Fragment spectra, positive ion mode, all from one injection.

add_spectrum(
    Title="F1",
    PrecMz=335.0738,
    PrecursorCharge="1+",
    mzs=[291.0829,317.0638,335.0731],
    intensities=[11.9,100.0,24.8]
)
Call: Mass differences fit H2O to 317.0638. Best ion formula, uncertain: C14H16NaO8+. Confidence 0.90. Retention time: 7.0 min.

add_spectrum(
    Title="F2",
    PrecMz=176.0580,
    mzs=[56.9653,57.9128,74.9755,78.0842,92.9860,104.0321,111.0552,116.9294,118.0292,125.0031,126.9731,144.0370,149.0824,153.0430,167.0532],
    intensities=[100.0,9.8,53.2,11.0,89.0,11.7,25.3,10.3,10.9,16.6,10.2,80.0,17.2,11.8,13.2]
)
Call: Reads as calcium adduct ion (CaC3H12N4O2+). Confidence 0.56. Retention time: 7.0 min.

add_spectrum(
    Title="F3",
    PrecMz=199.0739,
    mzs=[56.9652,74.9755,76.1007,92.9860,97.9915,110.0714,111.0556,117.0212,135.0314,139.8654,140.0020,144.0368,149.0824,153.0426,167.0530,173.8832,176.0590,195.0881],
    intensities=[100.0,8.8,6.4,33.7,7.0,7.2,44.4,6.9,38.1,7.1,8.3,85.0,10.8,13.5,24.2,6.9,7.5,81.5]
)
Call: Small ions: 149.0824 C7H9N4+, 110.0714 C5H8N3+. Formula: undetermined. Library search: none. Retention time: 7.0 min.

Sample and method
Source: Camellia sinensis
Acquired on: Thermo Q-Exactive Focus
Factory: Shaanxi Jingyang Bai Fu Brick Tea Co. Ltd
Treatment: Fuzhuan brick tea
Time: 3 years storage
Material: dark tea leaves
Project: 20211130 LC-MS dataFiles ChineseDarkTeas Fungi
Keywords: Chinese dark teas, fungi
